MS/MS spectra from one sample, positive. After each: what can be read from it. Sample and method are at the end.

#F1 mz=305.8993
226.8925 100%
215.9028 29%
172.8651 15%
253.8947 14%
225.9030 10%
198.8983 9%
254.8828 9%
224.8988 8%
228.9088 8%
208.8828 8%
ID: Reads as inorganic or metal-containing ion. This scan alone may not settle the call. Retention time: 761 s.

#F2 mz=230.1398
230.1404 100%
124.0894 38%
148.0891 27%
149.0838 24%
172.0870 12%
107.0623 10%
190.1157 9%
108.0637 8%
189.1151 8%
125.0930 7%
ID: Ion formula C12H16N5+; adduct and structure open. This scan alone may not settle the call. Retention time: 736 s.

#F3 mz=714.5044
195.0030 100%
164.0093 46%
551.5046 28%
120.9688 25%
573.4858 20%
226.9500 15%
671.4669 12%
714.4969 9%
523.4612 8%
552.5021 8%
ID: C37H74NNaO8P+; most likely C37H74NO8P as [M+Na]+. No structure assigned. Retention time: 733 s.
Peaks:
120.9688 C2H2O4P+
164.0093 C2H8NNaO4P+
195.0030 C3H9NaO6P+
573.4858 C35H66NaO4+
671.4669 C35H69NaO8P+

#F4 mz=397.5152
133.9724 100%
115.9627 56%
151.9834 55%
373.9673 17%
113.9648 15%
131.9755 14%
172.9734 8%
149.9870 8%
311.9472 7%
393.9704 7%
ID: Reads as inorganic or metal-containing ion. Retention time: 772 s.

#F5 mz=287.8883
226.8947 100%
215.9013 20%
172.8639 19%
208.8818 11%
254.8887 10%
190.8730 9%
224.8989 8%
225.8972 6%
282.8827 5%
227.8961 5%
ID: Reads as inorganic or metal-containing ion. Retention time: 763 s.

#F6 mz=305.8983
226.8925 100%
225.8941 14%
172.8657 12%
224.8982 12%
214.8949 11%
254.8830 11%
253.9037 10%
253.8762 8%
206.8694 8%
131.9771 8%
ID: Reads as inorganic or metal-containing ion. This scan alone may not settle the call. Retention time: 759 s.

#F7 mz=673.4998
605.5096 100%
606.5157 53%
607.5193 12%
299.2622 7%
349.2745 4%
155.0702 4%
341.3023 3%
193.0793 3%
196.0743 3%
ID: Reads as inorganic or metal-containing ion. Retention time: 693 s.

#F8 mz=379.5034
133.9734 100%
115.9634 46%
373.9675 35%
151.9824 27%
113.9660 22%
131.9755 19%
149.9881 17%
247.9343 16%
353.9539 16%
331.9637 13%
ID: Reads as inorganic or metal-containing ion. This scan alone may not settle the call. Retention time: 759 s.

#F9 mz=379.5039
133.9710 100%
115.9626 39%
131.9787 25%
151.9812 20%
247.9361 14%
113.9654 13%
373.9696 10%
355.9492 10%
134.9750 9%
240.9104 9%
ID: Reads as inorganic or metal-containing ion. Retention time: 757 s.

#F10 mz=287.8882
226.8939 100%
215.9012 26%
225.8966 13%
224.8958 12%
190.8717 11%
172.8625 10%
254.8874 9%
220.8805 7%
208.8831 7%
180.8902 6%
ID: Reads as inorganic or metal-containing ion. Retention time: 764 s.

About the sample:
Sample origin: Bacillus subtilis
Acquired on: maXis
Run details: strain: EA-CB0015; genotype: morphotype T
Study: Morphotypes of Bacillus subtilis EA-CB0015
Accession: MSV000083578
